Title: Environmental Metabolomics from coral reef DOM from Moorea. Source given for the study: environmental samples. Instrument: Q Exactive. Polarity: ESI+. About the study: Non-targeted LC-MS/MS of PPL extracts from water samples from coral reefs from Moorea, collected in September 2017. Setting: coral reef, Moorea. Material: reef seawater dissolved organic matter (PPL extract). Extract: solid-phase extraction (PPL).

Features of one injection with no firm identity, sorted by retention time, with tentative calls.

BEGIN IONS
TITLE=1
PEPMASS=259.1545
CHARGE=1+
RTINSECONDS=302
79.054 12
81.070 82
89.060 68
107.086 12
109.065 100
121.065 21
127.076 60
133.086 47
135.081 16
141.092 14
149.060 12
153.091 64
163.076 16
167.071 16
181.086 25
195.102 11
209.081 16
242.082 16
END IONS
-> Main product ions: 153.091 C9H13O2+, 133.086 C6H13O3+, 127.076 C7H11O2+, 109.065 C7H9O+, 89.060 C4H9O2+, 81.070 C6H9+. Best ion formula, uncertain: C13H23O5+. (p = 0.68)

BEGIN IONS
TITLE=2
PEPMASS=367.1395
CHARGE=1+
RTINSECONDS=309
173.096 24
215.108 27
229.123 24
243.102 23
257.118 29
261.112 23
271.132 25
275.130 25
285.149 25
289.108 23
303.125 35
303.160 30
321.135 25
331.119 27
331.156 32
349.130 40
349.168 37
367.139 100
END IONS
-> Neutral losses: H2O to 349.130, 2 H2O to 331.119, CH2O2 to 321.135. Fragment formulas: 349.130 C18H21O7+, 331.119 C18H19O6+, 257.118 C16H17O3+, 229.123 C15H17O2+, 215.108 C14H15O2+, 173.096 C12H13O+. C18H23O8+; most likely C18H22O8 as [M+H]+. No structure assigned. (p = 0.87)

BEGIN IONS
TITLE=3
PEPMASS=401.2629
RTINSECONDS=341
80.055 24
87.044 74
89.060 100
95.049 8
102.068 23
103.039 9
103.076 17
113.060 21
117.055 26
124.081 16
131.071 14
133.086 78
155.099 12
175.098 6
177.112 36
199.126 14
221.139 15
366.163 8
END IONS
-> Low-mass fragments fit 133.086 C6H13O3+, 131.071 C6H11O3+, 117.055 C5H9O3+, 113.060 C6H9O2+, 103.076 C5H11O2+, 103.039 C4H7O3+, 89.060 C4H9O2+, 87.044 C4H7O2+. Possible markers: 133.086 (polyethylene glycol unit), 89.060 (polyethylene glycol unit). No formula scored well. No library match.

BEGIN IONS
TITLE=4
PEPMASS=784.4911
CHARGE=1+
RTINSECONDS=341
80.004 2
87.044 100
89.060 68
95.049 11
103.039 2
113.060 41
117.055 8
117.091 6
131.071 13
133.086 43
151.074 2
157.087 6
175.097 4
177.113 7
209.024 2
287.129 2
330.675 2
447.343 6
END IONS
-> Fragment formulas: 89.060 C4H9O2+, 87.044 C4H7O2+. [M+NH4]+ of C34H70O18; best candidate, uncertain: HO-PEG17-OH, OCCOCCOCCOCCOCCOCCOCCOCCOCCOCCOCCOCCOCCOCCOCCOCCOCCO. (p = 0.58).
Candidates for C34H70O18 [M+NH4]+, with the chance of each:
HO-PEG17-OH, OCCOCCOCCOCCOCCOCCOCCOCCOCCOCCOCCOCCOCCOCCOCCOCCOCCO (0.58)
none of these (0.42)

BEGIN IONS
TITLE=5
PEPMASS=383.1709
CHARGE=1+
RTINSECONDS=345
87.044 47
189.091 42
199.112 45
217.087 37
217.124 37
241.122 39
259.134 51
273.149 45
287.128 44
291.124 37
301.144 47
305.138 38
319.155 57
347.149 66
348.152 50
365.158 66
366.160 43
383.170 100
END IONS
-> Neutral losses: 2 H2O to 347.149, CH2O2 + H2O to 319.155. Assigned ions: 347.149 C19H23O6+, 319.155 C18H23O5+, 301.144 C18H21O4+, 259.134 C16H19O3+. C19H27O8+; most likely C19H26O8 as [M+H]+. No structure assigned. (p = 0.95)

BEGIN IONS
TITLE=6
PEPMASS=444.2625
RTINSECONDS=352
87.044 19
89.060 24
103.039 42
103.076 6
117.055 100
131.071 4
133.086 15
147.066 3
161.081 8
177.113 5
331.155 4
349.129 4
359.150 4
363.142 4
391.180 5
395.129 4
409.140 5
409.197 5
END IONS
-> Low-mass fragments fit 161.081 C7H13O4+, 133.086 C6H13O3+, 117.055 C5H9O3+, 103.076 C5H11O2+, 103.039 C4H7O3+, 89.060 C4H9O2+, 87.044 C4H7O2+. Possible markers: 89.060 (polyethylene glycol unit). No formula scored well. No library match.

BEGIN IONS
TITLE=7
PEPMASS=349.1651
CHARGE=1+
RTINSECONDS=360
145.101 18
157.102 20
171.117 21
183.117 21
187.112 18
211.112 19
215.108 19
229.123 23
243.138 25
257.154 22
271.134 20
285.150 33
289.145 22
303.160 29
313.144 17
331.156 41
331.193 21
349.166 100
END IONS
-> Neutral losses: 2 H2O to 313.144, CH2O2 to 303.160, CH2O2 + H2O to 285.150, C6H10O5 to 187.112. Fragment formulas: 303.160 C18H23O4+, 285.150 C18H21O3+. C19H25O6+; most likely C19H24O6 as [M+H]+. No structure assigned. (p = 0.87)

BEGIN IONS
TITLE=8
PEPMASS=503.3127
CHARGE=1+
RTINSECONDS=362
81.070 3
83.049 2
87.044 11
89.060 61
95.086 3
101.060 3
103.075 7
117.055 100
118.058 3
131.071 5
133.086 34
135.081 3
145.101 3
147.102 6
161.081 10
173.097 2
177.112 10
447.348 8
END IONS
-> Low-mass fragments fit 161.081 C7H13O4+, 147.102 C7H15O3+, 133.086 C6H13O3+, 131.071 C6H11O3+, 117.055 C5H9O3+, 103.075 C5H11O2+, 89.060 C4H9O2+, 87.044 C4H7O2+. Possible markers: 133.086 (polyethylene glycol unit), 89.060 (polyethylene glycol unit). No formula scored well. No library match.

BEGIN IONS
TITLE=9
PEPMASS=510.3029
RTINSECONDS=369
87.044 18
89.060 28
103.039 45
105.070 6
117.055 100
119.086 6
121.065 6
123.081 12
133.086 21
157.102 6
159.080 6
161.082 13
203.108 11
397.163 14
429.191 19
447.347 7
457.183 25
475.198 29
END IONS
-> Low-mass fragments fit 133.086 C6H13O3+, 123.081 C8H11O+, 119.086 C9H11+, 117.055 C5H9O3+, 105.070 C8H9+, 103.039 C4H7O3+, 89.060 C4H9O2+, 87.044 C4H7O2+. Possible markers: 133.086 (polyethylene glycol unit), 89.060 (polyethylene glycol unit). No formula scored well. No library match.

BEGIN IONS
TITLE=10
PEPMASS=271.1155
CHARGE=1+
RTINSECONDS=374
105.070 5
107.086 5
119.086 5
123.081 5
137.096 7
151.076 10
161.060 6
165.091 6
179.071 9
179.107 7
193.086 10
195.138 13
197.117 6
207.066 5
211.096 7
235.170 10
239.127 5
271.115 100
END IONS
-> Best ion formula, uncertain: C11H20NaO6+. Another ion of the same compound would help confirm this. (p = 0.79)

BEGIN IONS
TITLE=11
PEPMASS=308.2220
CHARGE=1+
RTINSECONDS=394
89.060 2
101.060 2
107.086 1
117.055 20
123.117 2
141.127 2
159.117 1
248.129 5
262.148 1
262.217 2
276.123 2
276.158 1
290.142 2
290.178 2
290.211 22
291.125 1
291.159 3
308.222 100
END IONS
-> Neutral losses: H2O to 290.211. Peaks explained: 290.211 C18H28NO2+, 262.217 C17H28NO+, 141.127 C9H17O+, 123.117 C9H15+, 117.055 C5H9O3+, 101.060 C5H9O2+. C18H30NO3+; most likely C18H29NO3 as [M+H]+. No structure assigned. (p = 0.83).
Candidates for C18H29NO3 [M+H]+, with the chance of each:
O=C(O)CC1(CN2CC3(CCCCC3)CC2=O)CCCCC1 (0.29)
none of these (0.71)

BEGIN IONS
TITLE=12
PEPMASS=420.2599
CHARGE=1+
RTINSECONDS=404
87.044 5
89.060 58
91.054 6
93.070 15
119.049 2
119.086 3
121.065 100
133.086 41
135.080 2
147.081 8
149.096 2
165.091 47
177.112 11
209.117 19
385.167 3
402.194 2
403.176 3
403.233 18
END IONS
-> Neutral losses: NH3 to 403.233. Peaks explained: 121.065 C8H9O+, 89.060 C4H9O2+. [M+NH4]+ of C20H34O8, probably OCCOCCOCCOCCOCCOCCOCCOc1ccccc1. (p = 0.78).
Candidates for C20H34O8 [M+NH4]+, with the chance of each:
OCCOCCOCCOCCOCCOCCOCCOc1ccccc1 (0.78)
none of these (0.22)

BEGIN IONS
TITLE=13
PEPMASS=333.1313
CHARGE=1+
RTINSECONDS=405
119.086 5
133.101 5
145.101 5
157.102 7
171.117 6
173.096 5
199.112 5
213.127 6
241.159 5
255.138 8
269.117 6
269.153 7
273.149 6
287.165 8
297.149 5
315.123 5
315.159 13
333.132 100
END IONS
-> Best ion formula, uncertain: C16H22NaO6+. A better scan would help confirm this. (p = 0.73)

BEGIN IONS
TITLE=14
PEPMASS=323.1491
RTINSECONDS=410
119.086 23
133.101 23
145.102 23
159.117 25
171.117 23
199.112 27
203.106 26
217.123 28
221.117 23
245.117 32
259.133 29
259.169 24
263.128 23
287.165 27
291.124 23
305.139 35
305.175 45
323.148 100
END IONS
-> Neutral losses: H2O to 305.139, CH4O to 291.124, C2H4O2 to 263.128, CH2O2 + H2O to 259.133. C17H23O6+; most likely C17H22O6 as [M+H]+. No structure assigned. (p = 0.88)

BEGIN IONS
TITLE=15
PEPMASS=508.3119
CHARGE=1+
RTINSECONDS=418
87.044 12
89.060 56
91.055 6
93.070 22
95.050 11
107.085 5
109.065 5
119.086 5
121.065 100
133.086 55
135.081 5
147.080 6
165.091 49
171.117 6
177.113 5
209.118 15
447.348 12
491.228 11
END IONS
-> [M+NH4]+ of C24H42O10, probably OCCOCCOCCOCCOCCOCCOCCOCCOCCOc1ccccc1. (p = 0.74).
Candidates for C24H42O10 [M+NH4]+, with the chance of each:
OCCOCCOCCOCCOCCOCCOCCOCCOCCOc1ccccc1 (0.74)
none of these (0.26)

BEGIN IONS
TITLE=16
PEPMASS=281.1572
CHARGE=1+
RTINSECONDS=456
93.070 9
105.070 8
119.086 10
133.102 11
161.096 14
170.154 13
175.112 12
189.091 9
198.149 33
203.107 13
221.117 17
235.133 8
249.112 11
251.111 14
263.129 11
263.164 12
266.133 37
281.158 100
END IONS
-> Low-mass fragments fit 133.102 C10H13+, 119.086 C9H11+, 105.070 C8H9+, 93.070 C7H9+. No formula scored well. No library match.

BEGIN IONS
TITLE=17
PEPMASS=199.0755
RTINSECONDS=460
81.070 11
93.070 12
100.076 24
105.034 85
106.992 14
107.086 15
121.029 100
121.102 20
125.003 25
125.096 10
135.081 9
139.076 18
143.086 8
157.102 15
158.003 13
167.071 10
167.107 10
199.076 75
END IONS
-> Neutral losses: C6H6 to 121.029. Main product ions: 143.086 C11H11+, 121.029 C7H5O2+, 105.034 C7H5O+. [M+H]+ of C13H10O2; best candidate, uncertain: 4-Hydroxybenzophenone, O=C(c1ccccc1)c1ccc(O)cc1. (p = 0.56).
Candidates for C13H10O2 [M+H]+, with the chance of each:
4-Hydroxybenzophenone, O=C(c1ccccc1)c1ccc(O)cc1 (0.56)
Phenyl benzoate, O=C(Oc1ccccc1)c1ccccc1 (0.05)
none of these (0.39)

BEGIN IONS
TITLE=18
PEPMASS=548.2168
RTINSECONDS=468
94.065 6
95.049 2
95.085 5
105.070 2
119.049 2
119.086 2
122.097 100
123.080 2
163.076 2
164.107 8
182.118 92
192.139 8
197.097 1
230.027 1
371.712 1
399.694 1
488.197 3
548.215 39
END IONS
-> Low-mass fragments fit 164.107 C10H14NO+, 122.097 C8H12N+, 95.085 C7H11+, 94.065 C6H8N+. No formula scored well. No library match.

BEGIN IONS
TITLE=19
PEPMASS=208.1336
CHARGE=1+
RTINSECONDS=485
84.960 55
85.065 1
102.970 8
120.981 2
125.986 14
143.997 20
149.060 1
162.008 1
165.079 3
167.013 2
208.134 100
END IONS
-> Best ion formula, uncertain: C12H18NO2+.

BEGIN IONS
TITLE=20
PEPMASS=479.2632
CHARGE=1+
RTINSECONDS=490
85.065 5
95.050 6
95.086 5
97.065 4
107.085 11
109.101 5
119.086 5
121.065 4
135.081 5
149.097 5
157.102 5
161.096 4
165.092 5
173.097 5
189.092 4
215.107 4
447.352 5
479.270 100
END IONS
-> Low-mass fragments fit 157.102 C12H13+, 135.081 C9H11O+, 119.086 C9H11+, 109.101 C8H13+, 107.085 C8H11+, 95.086 C7H11+, 95.050 C6H7O+, 85.065 C5H9O+. No formula scored well. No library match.

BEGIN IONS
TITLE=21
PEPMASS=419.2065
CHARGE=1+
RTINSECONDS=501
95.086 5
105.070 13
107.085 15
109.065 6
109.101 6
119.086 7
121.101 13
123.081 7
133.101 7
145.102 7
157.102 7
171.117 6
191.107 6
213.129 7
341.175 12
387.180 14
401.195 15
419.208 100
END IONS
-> Neutral losses: H2O to 401.195, CH4O to 387.180. Main product ions: 387.180 C22H27O6+, 107.085 C8H11+. Composition C23H31O7+; not identified further. (p = 0.99)

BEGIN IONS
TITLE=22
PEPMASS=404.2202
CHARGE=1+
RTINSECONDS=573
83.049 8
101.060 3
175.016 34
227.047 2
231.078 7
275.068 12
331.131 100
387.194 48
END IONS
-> Reads as metal adduct ion. (p = 0.57)

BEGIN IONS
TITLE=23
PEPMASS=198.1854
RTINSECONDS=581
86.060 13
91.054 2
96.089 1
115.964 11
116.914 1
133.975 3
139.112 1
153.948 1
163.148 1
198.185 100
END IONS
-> Fragments: 163.148 C12H19+, 139.112 C9H15O+, 91.054 C7H7+, 86.060 C4H8NO+. [M+H]+ of C12H23NO; best candidate, uncertain: N-Octyl-2-pyrrolidone, CCCCCCCCN1CCCC1=O. (p = 0.65).
Candidates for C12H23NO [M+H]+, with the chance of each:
N-Octyl-2-pyrrolidone, CCCCCCCCN1CCCC1=O (0.65)
N-octylbut-2-enamide, CC=CC(=O)NCCCCCCCC (0.04)
none of these (0.31)

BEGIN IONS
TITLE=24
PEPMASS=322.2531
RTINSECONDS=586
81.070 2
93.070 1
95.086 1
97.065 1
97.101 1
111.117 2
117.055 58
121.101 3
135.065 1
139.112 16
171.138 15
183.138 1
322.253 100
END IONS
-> Low-mass fragments fit 121.101 C9H13+, 117.055 C5H9O3+. No formula scored well. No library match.

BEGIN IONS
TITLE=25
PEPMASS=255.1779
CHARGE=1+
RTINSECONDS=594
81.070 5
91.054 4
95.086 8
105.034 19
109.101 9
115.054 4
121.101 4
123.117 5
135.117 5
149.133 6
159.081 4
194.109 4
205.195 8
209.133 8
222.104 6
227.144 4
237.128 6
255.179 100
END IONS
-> Low-mass fragments fit 149.133 C11H17+, 135.117 C10H15+, 123.117 C9H15+, 121.101 C9H13+, 109.101 C8H13+, 95.086 C7H11+, 81.070 C6H9+. No formula scored well. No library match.
